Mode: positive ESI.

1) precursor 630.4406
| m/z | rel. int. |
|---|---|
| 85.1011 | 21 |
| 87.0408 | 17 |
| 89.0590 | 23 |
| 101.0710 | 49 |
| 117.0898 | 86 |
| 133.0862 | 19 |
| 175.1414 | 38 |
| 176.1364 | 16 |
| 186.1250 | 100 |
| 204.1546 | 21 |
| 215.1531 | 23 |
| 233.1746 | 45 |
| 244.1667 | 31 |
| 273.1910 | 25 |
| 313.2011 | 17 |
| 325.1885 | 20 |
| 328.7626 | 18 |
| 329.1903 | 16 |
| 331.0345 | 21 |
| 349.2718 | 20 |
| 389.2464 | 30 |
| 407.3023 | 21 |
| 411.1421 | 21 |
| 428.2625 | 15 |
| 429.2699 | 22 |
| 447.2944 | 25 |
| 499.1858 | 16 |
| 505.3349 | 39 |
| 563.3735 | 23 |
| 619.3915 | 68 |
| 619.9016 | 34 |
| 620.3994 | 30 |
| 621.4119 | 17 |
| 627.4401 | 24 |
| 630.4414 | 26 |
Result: Low-mass fragments fit 133.0862 C6H13O3+, 101.0710 C4H9N2O+, 89.0590 C4H9O2+, 85.1011 C6H13+. Often a marker: 133.0862 (polyethylene glycol unit), 89.0590 (polyethylene glycol unit); isomers are possible. RT = 7.7 min

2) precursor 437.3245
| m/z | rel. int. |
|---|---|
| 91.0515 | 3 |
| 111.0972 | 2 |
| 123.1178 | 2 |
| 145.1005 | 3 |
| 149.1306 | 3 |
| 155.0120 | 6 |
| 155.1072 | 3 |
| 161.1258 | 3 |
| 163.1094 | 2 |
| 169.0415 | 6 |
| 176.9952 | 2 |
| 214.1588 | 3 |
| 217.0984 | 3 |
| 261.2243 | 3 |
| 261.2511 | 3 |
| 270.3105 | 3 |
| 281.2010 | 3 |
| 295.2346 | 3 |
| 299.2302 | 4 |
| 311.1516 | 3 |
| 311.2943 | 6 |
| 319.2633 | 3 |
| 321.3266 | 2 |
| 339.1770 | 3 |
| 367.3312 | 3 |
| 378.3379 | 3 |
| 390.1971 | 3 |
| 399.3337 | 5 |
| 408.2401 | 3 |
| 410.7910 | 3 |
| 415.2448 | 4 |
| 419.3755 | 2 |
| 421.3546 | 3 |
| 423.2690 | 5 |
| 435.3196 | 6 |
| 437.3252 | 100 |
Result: Best ion formula, uncertain: C26H45O5+. This scan alone may not settle the call. RT = 7.7 min

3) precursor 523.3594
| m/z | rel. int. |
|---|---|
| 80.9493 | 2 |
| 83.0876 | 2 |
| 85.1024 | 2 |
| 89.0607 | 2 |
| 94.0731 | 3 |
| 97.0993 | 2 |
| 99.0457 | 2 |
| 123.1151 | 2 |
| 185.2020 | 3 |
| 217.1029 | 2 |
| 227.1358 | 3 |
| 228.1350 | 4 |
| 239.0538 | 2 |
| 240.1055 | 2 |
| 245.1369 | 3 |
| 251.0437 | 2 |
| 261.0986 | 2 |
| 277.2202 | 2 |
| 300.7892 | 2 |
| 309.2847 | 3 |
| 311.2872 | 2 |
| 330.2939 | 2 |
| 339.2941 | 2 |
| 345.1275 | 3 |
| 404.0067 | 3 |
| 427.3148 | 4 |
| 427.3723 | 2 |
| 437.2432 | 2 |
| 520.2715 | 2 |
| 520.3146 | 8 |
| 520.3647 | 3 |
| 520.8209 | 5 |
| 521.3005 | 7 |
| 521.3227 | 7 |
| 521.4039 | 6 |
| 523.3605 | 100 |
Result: Best ion formula, uncertain: C28H52NaO7+. This scan alone may not settle the call. RT = 7.7 min

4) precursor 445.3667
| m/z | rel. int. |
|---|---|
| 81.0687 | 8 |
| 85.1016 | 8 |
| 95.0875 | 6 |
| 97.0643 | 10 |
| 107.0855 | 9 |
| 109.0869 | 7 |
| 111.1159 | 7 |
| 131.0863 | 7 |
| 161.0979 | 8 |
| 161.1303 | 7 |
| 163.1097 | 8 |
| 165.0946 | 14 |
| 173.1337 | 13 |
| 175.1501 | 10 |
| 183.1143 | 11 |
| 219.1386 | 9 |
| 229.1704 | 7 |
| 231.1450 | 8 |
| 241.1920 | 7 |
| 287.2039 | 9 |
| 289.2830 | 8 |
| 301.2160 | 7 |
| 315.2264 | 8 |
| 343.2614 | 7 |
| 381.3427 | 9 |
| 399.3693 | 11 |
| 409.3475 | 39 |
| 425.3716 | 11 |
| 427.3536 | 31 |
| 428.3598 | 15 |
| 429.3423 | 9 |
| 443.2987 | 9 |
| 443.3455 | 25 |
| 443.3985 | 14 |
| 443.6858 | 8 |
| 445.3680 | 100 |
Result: Best ion formula, uncertain: C29H49O3+. RT = 7.7 min

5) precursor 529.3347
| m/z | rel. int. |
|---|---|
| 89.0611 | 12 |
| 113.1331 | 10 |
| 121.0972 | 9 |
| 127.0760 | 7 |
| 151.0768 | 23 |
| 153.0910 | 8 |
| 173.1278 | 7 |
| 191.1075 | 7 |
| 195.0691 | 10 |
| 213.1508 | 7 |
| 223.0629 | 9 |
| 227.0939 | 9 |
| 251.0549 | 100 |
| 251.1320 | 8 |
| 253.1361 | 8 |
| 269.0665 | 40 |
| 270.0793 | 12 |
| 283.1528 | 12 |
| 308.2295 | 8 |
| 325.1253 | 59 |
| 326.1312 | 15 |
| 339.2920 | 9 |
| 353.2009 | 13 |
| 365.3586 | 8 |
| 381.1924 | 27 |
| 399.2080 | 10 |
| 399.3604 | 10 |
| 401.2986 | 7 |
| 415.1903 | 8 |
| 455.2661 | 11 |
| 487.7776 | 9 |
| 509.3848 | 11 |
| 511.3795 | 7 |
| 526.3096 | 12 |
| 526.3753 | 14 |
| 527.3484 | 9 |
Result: Low-mass fragments fit 173.1278 C8H17N2O2+, 153.0910 C9H13O2+, 121.0972 C4H13N2O2+. RT = 7.7 min

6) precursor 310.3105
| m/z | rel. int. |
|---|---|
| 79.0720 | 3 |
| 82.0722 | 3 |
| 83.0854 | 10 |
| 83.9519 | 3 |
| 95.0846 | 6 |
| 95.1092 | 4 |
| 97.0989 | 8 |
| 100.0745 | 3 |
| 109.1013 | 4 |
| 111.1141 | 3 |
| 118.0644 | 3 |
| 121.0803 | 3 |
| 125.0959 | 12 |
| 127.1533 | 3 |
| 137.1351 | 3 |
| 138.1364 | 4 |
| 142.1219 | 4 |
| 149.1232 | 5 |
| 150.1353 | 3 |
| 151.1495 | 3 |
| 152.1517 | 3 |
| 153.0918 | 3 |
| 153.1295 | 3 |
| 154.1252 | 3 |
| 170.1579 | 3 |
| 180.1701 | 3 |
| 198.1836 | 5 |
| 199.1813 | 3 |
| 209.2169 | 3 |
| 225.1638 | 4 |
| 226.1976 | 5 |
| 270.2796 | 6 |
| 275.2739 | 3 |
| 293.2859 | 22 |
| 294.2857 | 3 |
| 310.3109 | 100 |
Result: Ion formula C20H40NO+; adduct and structure open. RT = 7.7 min

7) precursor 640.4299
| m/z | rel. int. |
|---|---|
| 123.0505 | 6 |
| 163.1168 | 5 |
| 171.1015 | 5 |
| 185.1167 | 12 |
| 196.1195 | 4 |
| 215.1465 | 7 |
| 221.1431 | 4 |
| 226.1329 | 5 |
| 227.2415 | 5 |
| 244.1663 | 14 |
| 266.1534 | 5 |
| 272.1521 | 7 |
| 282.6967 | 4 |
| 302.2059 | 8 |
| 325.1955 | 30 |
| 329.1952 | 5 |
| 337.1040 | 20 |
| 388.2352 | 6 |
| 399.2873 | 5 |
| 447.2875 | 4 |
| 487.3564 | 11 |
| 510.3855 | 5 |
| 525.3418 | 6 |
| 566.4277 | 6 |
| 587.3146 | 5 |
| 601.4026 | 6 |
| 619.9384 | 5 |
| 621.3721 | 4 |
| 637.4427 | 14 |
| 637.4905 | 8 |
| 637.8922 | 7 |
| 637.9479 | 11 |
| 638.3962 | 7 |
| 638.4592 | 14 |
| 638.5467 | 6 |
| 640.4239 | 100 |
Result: Losses from the precursor: C2H2O3 to 566.4277. Low-mass fragments fit 171.1015 C9H15O3+. RT = 7.8 min

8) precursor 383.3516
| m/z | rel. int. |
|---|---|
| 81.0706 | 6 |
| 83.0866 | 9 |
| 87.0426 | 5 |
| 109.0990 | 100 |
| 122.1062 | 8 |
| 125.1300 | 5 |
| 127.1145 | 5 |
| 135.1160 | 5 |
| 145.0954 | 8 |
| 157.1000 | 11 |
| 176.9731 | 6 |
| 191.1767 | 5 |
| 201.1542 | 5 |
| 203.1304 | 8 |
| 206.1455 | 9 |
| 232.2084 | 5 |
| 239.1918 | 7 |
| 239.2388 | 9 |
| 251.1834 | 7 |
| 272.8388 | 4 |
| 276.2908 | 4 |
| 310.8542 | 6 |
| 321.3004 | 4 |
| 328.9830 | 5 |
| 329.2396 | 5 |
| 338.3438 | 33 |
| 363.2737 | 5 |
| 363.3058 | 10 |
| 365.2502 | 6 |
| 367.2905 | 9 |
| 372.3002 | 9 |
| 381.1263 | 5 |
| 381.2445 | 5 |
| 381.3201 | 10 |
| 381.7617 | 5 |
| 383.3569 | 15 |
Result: Ion formula C24H47O3+; adduct and structure open. This scan alone may not settle the call. Some main peaks are unassigned, so the spectrum may be mixed. RT = 7.8 min

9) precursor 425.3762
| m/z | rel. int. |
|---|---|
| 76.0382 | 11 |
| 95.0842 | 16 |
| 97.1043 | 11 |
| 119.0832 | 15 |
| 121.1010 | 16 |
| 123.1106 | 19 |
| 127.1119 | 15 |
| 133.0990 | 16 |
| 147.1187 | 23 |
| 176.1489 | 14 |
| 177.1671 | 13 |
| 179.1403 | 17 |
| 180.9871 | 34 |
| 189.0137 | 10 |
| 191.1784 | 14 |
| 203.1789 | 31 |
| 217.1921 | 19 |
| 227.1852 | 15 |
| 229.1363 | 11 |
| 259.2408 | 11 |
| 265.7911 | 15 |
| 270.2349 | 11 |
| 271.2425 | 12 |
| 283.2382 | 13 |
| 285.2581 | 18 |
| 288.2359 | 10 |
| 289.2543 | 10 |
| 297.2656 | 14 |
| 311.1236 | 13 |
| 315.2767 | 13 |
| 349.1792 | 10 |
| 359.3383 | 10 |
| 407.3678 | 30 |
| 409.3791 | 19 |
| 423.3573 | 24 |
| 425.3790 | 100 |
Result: Ion formula C30H49O+; adduct and structure open. This scan alone may not settle the call. RT = 7.8 min

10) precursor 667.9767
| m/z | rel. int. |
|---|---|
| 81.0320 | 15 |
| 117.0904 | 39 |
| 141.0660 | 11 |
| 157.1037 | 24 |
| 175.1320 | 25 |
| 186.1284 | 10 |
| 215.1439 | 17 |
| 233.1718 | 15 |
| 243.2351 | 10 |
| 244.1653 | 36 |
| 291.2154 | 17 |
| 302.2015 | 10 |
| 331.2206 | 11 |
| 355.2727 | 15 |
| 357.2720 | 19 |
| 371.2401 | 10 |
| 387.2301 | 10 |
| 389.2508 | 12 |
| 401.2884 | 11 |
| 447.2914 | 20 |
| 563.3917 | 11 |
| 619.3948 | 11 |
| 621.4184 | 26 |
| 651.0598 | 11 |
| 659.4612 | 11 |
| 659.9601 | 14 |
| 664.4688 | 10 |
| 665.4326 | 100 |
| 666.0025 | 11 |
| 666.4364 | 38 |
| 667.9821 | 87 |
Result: Low-mass fragments fit 141.0660 C6H9N2O2+, 117.0904 C6H13O2+. RT = 7.8 min

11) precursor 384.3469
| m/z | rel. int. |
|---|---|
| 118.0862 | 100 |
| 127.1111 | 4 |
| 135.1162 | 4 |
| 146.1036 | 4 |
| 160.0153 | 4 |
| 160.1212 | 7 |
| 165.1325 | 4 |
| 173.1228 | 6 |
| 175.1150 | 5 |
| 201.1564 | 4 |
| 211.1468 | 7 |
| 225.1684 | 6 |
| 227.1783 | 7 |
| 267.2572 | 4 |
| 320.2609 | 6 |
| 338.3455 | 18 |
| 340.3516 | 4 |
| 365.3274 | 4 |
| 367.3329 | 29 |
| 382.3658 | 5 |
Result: [M+H]+ of C23H45NO3; a weak lead is N-Stearoyl valine, CCCCCCCCCCCCCCCCCC(=O)NC(C(=O)O)C(C)C or something close to it. Class: Carboxylic acids and derivatives. RT = 7.8 min.
Peak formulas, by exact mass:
  118.0862 C5H12NO2+
  127.1111 C8H15O+
  135.1162 C10H15+

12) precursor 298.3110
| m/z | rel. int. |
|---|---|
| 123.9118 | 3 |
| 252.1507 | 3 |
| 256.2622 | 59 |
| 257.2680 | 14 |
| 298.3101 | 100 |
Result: Likely formula C19H39NO ([M+H]+, ion C19H40NO+). This scan alone may not settle the call. RT = 7.9 min.
Possible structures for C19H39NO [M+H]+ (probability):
  Palmitoylisopropylamide, CCCCCCCCCCCCCCCC(=O)NC(C)C 0.11
  none of these 0.89
Peak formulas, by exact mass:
  256.2622 C16H34NO+ (C3H6 lost)
  298.3101 C19H40NO+ (precursor)

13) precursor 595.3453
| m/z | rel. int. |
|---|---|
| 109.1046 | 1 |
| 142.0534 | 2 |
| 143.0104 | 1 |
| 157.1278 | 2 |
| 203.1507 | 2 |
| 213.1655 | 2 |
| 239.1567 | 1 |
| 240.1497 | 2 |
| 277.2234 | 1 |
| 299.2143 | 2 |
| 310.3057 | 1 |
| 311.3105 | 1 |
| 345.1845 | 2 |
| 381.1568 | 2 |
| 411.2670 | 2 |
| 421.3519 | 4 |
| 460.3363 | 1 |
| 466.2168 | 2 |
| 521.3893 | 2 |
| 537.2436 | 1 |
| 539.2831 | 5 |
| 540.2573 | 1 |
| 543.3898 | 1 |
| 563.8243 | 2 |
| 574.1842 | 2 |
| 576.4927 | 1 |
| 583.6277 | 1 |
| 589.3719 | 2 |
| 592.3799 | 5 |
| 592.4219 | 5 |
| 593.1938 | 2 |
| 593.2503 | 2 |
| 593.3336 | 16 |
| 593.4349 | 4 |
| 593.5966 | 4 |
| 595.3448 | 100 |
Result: Best ion formula, uncertain: C30H52NaO10+. This ion alone may not settle the call. RT = 7.9 min

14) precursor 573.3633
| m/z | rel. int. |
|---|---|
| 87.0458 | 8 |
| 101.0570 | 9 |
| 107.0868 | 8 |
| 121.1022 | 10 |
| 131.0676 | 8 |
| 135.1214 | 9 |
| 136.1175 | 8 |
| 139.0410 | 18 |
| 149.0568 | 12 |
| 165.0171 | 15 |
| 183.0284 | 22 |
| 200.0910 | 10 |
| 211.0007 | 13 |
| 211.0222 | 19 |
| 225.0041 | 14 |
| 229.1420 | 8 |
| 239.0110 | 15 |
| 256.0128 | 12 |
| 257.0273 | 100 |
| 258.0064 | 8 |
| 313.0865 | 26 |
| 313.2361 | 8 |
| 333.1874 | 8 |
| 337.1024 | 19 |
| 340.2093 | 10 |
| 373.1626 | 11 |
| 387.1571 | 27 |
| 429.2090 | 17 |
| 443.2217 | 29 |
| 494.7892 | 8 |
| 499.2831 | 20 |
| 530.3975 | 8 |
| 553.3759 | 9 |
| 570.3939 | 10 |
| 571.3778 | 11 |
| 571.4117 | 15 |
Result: Best ion formula, uncertain: C30H53O10+. This scan alone may not settle the call. RT = 7.9 min

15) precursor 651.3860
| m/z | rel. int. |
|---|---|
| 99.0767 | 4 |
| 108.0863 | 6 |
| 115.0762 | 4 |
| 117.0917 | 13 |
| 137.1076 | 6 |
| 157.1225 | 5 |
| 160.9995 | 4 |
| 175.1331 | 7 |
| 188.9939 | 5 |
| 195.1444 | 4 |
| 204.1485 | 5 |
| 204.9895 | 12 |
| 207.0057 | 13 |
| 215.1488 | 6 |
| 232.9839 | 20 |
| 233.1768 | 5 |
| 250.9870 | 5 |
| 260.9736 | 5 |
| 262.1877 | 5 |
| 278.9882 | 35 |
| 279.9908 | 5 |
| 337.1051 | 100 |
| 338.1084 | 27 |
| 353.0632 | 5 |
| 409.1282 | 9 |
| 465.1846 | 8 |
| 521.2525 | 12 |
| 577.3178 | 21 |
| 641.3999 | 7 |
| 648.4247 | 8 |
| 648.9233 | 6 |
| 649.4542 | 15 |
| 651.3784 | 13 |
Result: Best ion formula, uncertain: C39H55O8+. This scan alone may not settle the call. RT = 7.9 min

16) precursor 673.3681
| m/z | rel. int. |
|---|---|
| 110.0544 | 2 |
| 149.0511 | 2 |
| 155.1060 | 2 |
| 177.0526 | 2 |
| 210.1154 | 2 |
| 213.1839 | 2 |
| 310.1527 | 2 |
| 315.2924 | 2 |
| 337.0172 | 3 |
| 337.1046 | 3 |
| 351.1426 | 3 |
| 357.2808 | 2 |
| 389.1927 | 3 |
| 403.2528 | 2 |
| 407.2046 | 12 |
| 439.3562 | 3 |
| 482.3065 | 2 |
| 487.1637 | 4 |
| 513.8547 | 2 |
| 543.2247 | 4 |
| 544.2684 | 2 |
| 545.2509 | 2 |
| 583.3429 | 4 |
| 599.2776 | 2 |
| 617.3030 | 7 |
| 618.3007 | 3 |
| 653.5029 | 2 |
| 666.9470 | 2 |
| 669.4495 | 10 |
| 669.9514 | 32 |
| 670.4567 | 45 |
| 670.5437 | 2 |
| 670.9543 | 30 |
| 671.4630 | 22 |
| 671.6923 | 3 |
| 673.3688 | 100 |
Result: Best ion formula, uncertain: C39H54NaO8+. This ion alone may not settle the call. Some main peaks are unassigned, so the spectrum may be mixed. RT = 7.9 min

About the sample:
Species: Homo sapiens
MS platform: maXis
Material: feces
Data set: Danone fermentation study
